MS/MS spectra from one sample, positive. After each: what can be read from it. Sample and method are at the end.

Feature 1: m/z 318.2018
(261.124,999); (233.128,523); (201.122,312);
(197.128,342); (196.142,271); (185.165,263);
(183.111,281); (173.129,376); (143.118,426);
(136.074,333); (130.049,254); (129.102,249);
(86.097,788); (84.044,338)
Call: Low-mass fragments fit 130.049 C5H8NO3+, 86.097 C5H12N+. Formula: undetermined. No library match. Observed at 0.5 min.

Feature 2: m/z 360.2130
(251.105,173); (247.128,195) [C10H19N2O5+]; (201.124,180) [C9H17N2O3+];
(185.164,999) [C10H21N2O+]; (183.146,158); (163.117,138);
(148.059,429); (129.103,538) [C6H13N2O+]; (116.078,136);
(115.051,134) [C4H7N2O2+]; (111.095,138); (102.054,173) [C4H8NO2+];
(86.097,392) [C5H12N+]; (84.081,308) [C5H10N+]
Call: Ion C16H30N3O6+, likely [M+H]+ of C16H29N3O6; structure open. Confidence 0.75. Observed at 0.6 min.

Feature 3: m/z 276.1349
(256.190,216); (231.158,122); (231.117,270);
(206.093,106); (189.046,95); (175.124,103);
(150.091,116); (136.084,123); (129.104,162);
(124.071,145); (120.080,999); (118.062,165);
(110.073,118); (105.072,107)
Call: Low-mass fragments fit 120.080 C8H10N+. Tentative formulas, best first: C12H23NO4P+ 0.10. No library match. Observed at 1.1 min.

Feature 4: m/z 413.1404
(411.131,114); (385.178,82); (369.175,82);
(281.098,504) [C10H13N6O4+ (piece *n1cnc2c(NC(=O)NC(C(=O)O)C(C)O)ncnc21)]; (239.115,80); (201.126,100);
(183.085,82); (163.055,83); (162.043,876);
(157.109,96) [C6H13N4O+]; (155.082,125) [C7H11N2O2+]; (136.061,999);
(129.104,145); (115.052,78)
Call: Likely N6-Threonylcarbamoyladenosine, CC(O)C(NC(=O)Nc1ncnc2c1ncn2C1OC(CO)C(O)C1O)C(=O)O (C15H20N6O8, [M+H]+). Confidence 0.78. Observed at 2.0 min.
Possible structures for C15H20N6O8 [M+H]+ (probability): N6-Threonylcarbamoyladenosine, CC(O)C(NC(=O)Nc1ncnc2c1ncn2C1OC(CO)C(O)C1O)C(=O)O, p=78%; other, p=22%

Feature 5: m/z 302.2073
(195.088,212); (185.168,139); (183.077,121);
(167.112,77); (147.122,87); (144.121,119);
(143.117,999) [C7H15N2O+]; (132.101,126) [C6H14NO2+]; (132.082,92);
(130.084,76); (130.070,82); (116.071,100) [C5H10NO2+];
(110.072,295); (86.096,98) [C5H12N+]
Call: Ion C14H28N3O4+, likely [M+H]+ of C14H27N3O4; structure open. Confidence 0.70. Observed at 2.2 min.
Possible structures for C14H27N3O4 [M+H]+ (probability): Gly-Ile-Ile, CCC(C)C(NC(=O)C(NC(=O)CN)C(C)CC)C(=O)O, p=15%; Val-Ala-Ile, CCC(C)C(NC(=O)C(C)NC(=O)C(N)C(C)C)C(=O)O, p=14%; Gly-Leu-Ile, CCC(C)C(NC(=O)C(CC(C)C)NC(=O)CN)C(=O)O, p=10%; Gly-Ile-Leu, CCC(C)C(NC(=O)CN)C(=O)NC(CC(C)C)C(=O)O, p=7%; Ala-Val-Ile, CCC(C)C(NC(=O)C(NC(=O)C(C)N)C(C)C)C(=O)O, p=6%; other, p=48%

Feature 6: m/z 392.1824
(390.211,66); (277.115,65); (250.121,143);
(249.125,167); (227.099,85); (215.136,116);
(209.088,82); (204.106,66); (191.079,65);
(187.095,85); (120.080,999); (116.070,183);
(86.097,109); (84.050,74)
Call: Low-mass fragments fit 116.070 C5H10NO2+, 86.097 C5H12N+. Formula: undetermined. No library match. Observed at 2.2 min.

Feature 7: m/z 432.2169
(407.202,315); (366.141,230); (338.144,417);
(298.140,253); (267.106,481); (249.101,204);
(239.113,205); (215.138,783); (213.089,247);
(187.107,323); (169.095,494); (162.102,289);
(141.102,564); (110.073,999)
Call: Formula: undetermined. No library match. Observed at 2.3 min.

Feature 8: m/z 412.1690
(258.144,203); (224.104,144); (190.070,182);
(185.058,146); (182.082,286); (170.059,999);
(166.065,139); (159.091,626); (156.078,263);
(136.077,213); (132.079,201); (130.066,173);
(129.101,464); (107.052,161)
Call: Low-mass fragments fit 136.077 C8H10NO+. Tentative formulas, best first: C22H26N3O3S+ 0.18; C18H26N3O8+ 0.10. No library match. Observed at 2.3 min.

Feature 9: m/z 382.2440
(257.041,97); (251.154,205) [C17H19N2+]; (223.154,420) [C11H19N4O+];
(209.135,100); (204.068,92); (199.106,96);
(197.130,102); (179.137,96); (178.134,660) [C10H16N3+];
(171.151,88); (167.117,104) [C9H15N2O+]; (112.053,125);
(110.071,999) [C5H8N3+]; (84.082,107)
Call: Best ion formula, uncertain: C18H32N5O4+. Confidence 0.80. Observed at 2.3 min.
Possible structures for C18H31N5O4 [M+H]+ (probability): CC(C)CC(NC(=O)C(CC(C)C)NC(=O)C(N)Cc1cnc[nH]1)C(=O)O, p=15%; CCC(C)C(NC(=O)C(NC(=O)C(N)Cc1cnc[nH]1)C(C)CC)C(=O)O, p=13%; CCC(C)C(NC(=O)C(Cc1cnc[nH]1)NC(=O)C(N)CC(C)C)C(=O)O, p=12%; CC(C)CC(N)C(=O)NC(Cc1cnc[nH]1)C(=O)NC(CC(C)C)C(=O)O, p=12%; CCC(C)C(NC(=O)C(N)Cc1cnc[nH]1)C(=O)NC(CC(C)C)C(=O)O, p=9%; other, p=39%

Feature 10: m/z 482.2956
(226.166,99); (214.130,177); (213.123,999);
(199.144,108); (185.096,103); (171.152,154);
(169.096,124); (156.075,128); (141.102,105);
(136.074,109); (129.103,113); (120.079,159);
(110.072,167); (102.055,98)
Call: Low-mass fragments fit 129.103 C6H13N2O+, 102.055 C4H8NO2+. Formula: undetermined. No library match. Observed at 2.5 min.

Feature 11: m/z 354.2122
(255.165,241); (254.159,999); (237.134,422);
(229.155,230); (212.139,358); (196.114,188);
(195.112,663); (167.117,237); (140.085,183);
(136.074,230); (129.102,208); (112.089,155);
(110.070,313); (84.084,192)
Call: Formula: undetermined. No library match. Observed at 2.5 min.

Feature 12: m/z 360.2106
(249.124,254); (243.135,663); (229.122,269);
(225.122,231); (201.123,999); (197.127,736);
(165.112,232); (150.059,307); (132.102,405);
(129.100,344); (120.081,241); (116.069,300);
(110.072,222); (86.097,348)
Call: Low-mass fragments fit 120.081 C8H10N+, 116.069 C5H10NO2+, 86.097 C5H12N+. Tentative formulas, best first: C16H30N3O6+ 0.10. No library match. Observed at 2.6 min.

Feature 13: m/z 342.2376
(264.098,93); (199.180,523) [C11H23N2O+]; (197.130,159);
(195.111,92); (181.113,93); (148.111,93) [C10H14N+];
(130.067,111); (129.101,144) [C6H13N2O+]; (120.081,189) [C8H10N+];
(116.070,999) [C5H10NO2+]; (110.071,131) [C5H8N3+]; (108.086,90);
(105.034,189) [C7H5O+]; (86.096,615) [C5H12N+]
Call: Best ion formula, uncertain: C17H32N3O4+. Confidence 0.56. Observed at 2.6 min.
Possible structures for C17H31N3O4 [M+H]+ (probability): Ile-Leu-Pro, CCC(C)C(N)C(=O)NC(CC(C)C)C(=O)N1CCCC1C(=O)O, p=19%; Ile-Ile-Pro, CCC(C)C(N)C(=O)NC(C(=O)N1CCCC1C(=O)O)C(C)CC, p=13%; Leu-Leu-Pro, CC(C)CC(N)C(=O)NC(CC(C)C)C(=O)N1CCCC1C(=O)O, p=13%; Leu-Ile-Pro, CCC(C)C(NC(=O)C(N)CC(C)C)C(=O)N1CCCC1C(=O)O, p=9%; other, p=46%

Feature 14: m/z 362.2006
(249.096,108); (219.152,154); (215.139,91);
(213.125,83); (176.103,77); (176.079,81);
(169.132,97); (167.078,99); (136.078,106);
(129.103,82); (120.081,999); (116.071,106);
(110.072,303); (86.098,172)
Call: Low-mass fragments fit 129.103 C6H13N2O+, 120.081 C8H10N+, 116.071 C5H10NO2+. Formula: undetermined. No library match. Observed at 2.7 min.

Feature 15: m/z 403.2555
(233.147,249) [C10H21N2O4+]; (215.137,213) [C10H19N2O3+]; (201.120,244);
(187.109,207); (173.129,525) [C8H17N2O2+]; (171.111,215) [C8H15N2O2+];
(144.123,201); (143.116,999) [C7H15N2O+]; (130.052,165);
(129.103,480) [C6H13N2O+]; (120.080,188) [C8H10N+]; (110.073,194);
(86.098,319) [C5H12N+]; (84.082,187) [C5H10N+]
Call: Best ion formula, uncertain: C18H35N4O6+. The call may need more than this one scan. Confidence 0.60. Observed at 2.7 min.

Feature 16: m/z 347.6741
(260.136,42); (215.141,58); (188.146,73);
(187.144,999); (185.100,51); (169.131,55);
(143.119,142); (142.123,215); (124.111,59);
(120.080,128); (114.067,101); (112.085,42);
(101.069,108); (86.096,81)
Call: Low-mass fragments fit 142.123 C8H16NO+, 120.080 C8H10N+, 86.096 C5H12N+. Formula: undetermined. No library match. Observed at 2.8 min.

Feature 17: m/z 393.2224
(273.178,389) [C13H25N2O4+]; (230.142,310); (227.175,229) [C12H23N2O2+];
(211.120,242); (203.118,180) [C12H15N2O+]; (187.146,184) [C14H19+];
(178.130,182); (158.096,209) [C11H12N+]; (136.074,408);
(129.102,435) [C6H13N2O+]; (128.107,999) [C7H14NO+]; (120.081,512) [C8H10N+];
(114.090,238) [C6H12NO+]; (86.097,434) [C5H12N+]
Call: Ion C17H33N2O8+, likely [M+H]+ of C17H32N2O8; structure open. A better scan would help confirm this. Confidence 0.79. Observed at 3.0 min.

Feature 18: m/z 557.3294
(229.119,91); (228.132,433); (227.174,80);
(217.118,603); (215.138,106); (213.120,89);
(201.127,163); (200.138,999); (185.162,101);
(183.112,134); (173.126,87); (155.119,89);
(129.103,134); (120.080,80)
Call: Low-mass fragments fit 129.103 C6H13N2O+, 120.080 C8H10N+. Formula: undetermined. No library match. Observed at 3.1 min.

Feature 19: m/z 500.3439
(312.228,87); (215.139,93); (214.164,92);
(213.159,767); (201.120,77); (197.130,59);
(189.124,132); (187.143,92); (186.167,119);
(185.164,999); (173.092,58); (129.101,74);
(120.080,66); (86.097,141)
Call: Low-mass fragments fit 120.080 C8H10N+, 86.097 C5H12N+. Formula: undetermined. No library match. Observed at 3.2 min.

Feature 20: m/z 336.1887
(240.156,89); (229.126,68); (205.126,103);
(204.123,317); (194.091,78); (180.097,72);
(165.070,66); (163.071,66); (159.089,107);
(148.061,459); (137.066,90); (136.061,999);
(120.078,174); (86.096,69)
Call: Low-mass fragments fit 86.096 C5H12N+. Formula: undetermined. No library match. Observed at 3.2 min.

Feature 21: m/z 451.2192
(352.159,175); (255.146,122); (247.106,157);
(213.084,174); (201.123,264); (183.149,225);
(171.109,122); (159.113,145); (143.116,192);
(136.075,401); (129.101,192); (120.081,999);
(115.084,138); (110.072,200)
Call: Low-mass fragments fit 120.081 C8H10N+. Formula: undetermined. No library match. Observed at 3.2 min.

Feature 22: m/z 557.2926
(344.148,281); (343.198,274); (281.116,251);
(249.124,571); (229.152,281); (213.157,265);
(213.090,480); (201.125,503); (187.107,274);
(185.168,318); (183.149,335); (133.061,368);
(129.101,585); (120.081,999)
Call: Low-mass fragments fit 120.081 C8H10N+. Formula: undetermined. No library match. Observed at 3.2 min.

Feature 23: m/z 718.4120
(544.308,349); (473.281,223); (472.276,990) [C21H38N5O7+];
(397.245,303); (369.248,209); (299.182,200);
(298.177,999); (281.167,227); (280.165,822) [C14H22N3O3+];
(270.182,248); (219.150,314) [C13H19N2O+]; (201.121,221);
(185.091,470); (167.082,242) [C8H11N2O2+]
Call: Ion C35H56N7O9+, likely [M+H]+ of C35H55N7O9; structure open. Class: Polypeptides. Confidence 0.90. Observed at 3.7 min.
Possible structures for C35H55N7O9 [M+H]+ (probability): CC(C)CC(NC(=O)C(CO)NC(=O)C1CCCN1C(=O)C(Cc1ccccc1)NC(=O)C(N)C(C)C)C(=O)NC(C(=O)NCC(=O)O)C(C)C (in silico), p=14%; other, p=86%

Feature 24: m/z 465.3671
(465.367,143) [precursor]; (450.346,34); (449.343,310);
(448.340,999) [C27H46NO4+]; (431.332,32); (430.334,80);
(412.322,76) [C27H42NO2+]; (394.303,21); (180.101,21);
(156.077,99); (131.085,24); (120.080,38);
(110.071,76); (86.096,21)
Call: Ion C27H49N2O4+, likely [M+H]+ of C27H48N2O4; structure open. Class: Steroids and steroid derivatives. Confidence 0.74. Observed at 3.9 min.
Possible structures for C27H48N2O4 [M+H]+ (probability): CC(CCC(=O)NCCCN)C1CCC2C3C(O)C(O)C4CC(O)CCC4(C)C3CCC12C (in silico), p=15%; CC(CCC(=O)NCCCN)C1C(O)CC2C3C(O)CC4CC(O)CCC4(C)C3CCC21C (in silico), p=4%; other, p=81%

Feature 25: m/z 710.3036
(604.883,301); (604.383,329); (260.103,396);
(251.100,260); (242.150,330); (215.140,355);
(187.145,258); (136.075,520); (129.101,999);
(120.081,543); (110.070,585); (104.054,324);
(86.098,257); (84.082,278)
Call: Low-mass fragments fit 120.081 C8H10N+, 84.082 C5H10N+. Formula: undetermined. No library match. Observed at 4.1 min.

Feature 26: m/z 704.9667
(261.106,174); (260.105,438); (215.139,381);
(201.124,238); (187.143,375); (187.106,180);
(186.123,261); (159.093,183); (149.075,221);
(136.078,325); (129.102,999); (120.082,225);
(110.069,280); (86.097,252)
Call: Low-mass fragments fit 86.097 C5H12N+. Formula: undetermined. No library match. Observed at 4.3 min.

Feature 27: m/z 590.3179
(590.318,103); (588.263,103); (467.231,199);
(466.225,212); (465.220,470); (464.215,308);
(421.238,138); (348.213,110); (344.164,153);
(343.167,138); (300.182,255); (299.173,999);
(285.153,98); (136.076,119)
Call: Formula: undetermined. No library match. Observed at 4.3 min.

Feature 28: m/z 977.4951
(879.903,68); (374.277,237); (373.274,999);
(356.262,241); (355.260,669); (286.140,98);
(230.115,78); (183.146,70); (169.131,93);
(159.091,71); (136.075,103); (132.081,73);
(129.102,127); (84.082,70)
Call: Low-mass fragments fit 132.081 C9H10N+. Formula: undetermined. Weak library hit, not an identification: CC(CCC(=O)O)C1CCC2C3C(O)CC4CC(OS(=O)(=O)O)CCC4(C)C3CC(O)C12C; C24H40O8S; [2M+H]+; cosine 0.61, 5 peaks. Observed at 4.7 min.

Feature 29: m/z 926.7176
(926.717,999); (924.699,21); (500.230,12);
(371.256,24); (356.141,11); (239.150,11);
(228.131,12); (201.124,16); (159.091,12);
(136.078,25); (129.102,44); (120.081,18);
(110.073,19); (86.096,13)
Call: Low-mass fragments fit 120.081 C8H10N+, 86.096 C5H12N+. Formula: undetermined. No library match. Observed at 4.9 min.

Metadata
Source: Mus musculus
Instrument: impact
Sample: method: C18 RP-UHPLC, Bruker Maxis Impact, positive ESI; material: caecum tissue; extract: methanol-water (1:1); health: healthy
Title: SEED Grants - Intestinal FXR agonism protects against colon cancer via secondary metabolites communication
